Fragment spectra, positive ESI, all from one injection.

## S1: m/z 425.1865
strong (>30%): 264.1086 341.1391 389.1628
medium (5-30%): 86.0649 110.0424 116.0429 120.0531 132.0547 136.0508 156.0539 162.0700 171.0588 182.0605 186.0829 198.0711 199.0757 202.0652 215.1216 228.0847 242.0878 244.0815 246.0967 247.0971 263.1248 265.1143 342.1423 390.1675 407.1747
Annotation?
Neutral losses: H2O to 407.1747, 2 H2O to 389.1628. Small ions: 132.0547 C7H6N3+. No formula scored well. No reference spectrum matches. Observed at 2.4 min.

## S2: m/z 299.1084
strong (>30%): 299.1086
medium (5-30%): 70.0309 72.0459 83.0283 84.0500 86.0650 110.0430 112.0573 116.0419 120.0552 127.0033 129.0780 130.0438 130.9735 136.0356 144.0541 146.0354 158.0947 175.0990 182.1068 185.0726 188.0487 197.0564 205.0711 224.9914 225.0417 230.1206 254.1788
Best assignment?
Small ions: 127.0033 C5H3O4+, 120.0552 C6H6N3+. No formula scored well. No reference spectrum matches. Observed at 2.2 min.

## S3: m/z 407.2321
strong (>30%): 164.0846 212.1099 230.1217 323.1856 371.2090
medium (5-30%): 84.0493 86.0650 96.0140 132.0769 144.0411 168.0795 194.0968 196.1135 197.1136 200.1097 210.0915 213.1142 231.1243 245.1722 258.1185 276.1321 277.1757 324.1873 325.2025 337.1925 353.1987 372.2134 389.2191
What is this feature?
Neutral losses: 2 H2O to 371.2090, 3 H2O to 353.1987. No formula scored well. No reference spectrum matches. Observed at 2.1 min.

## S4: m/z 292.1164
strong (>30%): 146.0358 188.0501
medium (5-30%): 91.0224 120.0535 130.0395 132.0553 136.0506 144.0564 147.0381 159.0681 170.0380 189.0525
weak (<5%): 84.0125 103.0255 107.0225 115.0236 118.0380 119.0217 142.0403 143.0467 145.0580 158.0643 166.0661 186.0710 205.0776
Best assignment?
Small ions: 132.0553 C7H6N3+, 130.0395 C7H4N3+. No formula scored well. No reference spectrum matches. Observed at 1.5 min.

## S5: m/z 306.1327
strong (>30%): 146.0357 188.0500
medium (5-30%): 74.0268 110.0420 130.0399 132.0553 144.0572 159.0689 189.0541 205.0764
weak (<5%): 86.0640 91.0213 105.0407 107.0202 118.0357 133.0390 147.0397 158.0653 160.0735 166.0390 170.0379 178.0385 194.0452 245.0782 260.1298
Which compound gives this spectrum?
Small ions: 132.0553 C7H6N3+, 130.0399 C7H4N3+. No formula scored well. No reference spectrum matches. Observed at 1.8 min.

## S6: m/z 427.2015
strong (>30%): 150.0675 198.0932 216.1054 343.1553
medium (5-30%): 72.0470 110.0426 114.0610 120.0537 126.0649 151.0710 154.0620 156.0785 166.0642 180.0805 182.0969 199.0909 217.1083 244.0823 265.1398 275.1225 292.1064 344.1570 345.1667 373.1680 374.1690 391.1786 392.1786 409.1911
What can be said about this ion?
Neutral losses: 2 H2O to 391.1786, 3 H2O to 373.1680. Ranked ion formulas (unconfirmed): C19H31N4O5S+, score 0.10. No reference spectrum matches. Observed at 2.1 min.

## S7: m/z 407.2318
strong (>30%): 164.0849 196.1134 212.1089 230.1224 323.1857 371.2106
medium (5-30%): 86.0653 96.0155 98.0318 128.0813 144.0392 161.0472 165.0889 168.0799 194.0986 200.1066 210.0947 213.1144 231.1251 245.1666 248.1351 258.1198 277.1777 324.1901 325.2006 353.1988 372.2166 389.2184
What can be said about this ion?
Neutral losses: 2 H2O to 371.2106, 3 H2O to 353.1988. Small ions: 128.0813 C5H10N3O+. No formula scored well. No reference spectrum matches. Observed at 2.0 min.

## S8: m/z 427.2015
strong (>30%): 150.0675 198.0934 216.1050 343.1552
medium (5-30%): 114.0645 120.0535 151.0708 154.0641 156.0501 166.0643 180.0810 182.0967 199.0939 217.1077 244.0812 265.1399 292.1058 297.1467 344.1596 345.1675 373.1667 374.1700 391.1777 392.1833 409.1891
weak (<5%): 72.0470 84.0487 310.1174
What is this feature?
Ranked ion formulas (unconfirmed): C19H31N4O5S+, score 0.12. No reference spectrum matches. Observed at 2.1 min.

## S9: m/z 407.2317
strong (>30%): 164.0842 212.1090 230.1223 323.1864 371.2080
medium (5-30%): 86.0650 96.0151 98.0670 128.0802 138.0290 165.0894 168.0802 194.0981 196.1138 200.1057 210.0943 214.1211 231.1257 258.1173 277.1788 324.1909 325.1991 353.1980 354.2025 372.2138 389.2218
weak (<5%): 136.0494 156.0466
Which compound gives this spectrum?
Neutral losses: 3 H2O to 353.1980. Small ions: 138.0290 C5H4N3O2+. No formula scored well. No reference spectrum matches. Observed at 2.1 min.

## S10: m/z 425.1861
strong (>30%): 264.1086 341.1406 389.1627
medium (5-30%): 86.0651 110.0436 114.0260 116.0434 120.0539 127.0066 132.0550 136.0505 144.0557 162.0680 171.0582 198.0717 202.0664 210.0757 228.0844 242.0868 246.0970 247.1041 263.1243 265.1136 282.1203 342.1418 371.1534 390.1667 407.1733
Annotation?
Neutral losses: H2O to 407.1733, 2 H2O to 389.1627. Small ions: 132.0550 C7H6N3+. No formula scored well. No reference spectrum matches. Observed at 2.4 min.

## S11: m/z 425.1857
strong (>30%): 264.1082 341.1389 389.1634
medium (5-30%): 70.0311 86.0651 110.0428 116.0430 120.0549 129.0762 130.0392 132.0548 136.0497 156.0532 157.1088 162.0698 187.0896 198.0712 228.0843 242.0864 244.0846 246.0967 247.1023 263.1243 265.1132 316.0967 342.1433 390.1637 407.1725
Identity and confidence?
Neutral losses: 2 H2O to 389.1634. Small ions: 132.0548 C7H6N3+, 130.0392 C7H4N3+, 120.0549 C6H6N3+. No formula scored well. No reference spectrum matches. Observed at 2.4 min.

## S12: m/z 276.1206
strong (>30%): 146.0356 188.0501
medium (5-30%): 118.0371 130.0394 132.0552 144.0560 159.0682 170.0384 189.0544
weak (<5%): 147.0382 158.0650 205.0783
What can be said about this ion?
Small ions: 132.0552 C7H6N3+, 130.0394 C7H4N3+. No formula scored well. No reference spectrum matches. Observed at 1.7 min.

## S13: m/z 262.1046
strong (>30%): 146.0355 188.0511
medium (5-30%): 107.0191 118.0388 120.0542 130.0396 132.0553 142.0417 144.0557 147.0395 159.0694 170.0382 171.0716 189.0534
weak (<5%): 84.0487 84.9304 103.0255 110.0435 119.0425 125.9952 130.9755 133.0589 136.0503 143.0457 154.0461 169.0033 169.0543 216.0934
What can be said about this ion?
Ion formula probably C10H12N7O2+. A better scan would help confirm this. Observed at 1.6 min.

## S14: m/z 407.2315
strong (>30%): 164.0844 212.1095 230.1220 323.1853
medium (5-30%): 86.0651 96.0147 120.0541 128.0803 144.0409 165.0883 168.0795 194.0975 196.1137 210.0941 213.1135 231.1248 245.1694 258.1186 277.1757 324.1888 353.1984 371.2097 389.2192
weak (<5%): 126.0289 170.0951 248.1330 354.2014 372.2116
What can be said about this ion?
Neutral losses: 2 H2O to 371.2097, 3 H2O to 353.1984. No formula scored well. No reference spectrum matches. Observed at 2.5 min.

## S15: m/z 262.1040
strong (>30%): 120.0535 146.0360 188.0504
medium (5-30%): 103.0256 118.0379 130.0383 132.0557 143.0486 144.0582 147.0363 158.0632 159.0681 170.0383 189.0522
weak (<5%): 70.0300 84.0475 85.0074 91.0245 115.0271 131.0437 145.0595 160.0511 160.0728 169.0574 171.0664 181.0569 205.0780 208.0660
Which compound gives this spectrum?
Ion formula probably C10H12N7O2+. A better scan would help confirm this. Much of the strong signal is not assigned to this ion. Observed at 1.7 min.

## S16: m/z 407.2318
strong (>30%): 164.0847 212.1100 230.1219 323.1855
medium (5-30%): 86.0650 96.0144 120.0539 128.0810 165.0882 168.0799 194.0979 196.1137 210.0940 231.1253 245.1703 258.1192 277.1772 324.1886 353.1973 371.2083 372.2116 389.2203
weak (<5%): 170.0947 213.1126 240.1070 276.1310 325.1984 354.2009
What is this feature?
Neutral losses: 2 H2O to 371.2083. Small ions: 128.0810 C5H10N3O+. No formula scored well. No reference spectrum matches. Observed at 2.4 min.

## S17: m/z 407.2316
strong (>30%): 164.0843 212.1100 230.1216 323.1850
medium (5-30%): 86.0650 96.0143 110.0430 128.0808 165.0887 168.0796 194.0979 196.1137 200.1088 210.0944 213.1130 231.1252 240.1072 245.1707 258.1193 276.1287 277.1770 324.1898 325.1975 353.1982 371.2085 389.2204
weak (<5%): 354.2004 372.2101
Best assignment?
Neutral losses: 2 H2O to 371.2085, 3 H2O to 353.1982. No formula scored well. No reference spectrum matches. Observed at 2.4 min.

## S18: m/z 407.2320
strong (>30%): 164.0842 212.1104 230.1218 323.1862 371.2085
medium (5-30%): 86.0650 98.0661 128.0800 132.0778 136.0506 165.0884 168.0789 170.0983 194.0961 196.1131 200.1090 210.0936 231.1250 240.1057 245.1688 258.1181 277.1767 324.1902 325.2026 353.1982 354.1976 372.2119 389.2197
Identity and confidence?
Neutral losses: H2O to 389.2197, 2 H2O to 371.2085, 3 H2O to 353.1982. No formula scored well. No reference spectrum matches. Observed at 2.0 min.

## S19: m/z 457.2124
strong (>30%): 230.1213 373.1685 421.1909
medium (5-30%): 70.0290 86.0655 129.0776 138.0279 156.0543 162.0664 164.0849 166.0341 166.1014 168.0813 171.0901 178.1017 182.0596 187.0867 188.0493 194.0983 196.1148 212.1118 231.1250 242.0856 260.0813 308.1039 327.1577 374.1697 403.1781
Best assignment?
Neutral losses: 2 H2O to 421.1909, 3 H2O to 403.1781. Small ions: 70.0290 C3H4NO+. No formula scored well. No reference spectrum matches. Observed at 1.4 min.

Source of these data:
Sample origin: Arrhenia epichysium
Mass spectrometer: impact HD
Setting: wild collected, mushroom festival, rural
Extract: methanol
Material: mushroom fruiting body tissue
Data set: Mount Pisgah Mushrooms 2019 Samples
MassIVE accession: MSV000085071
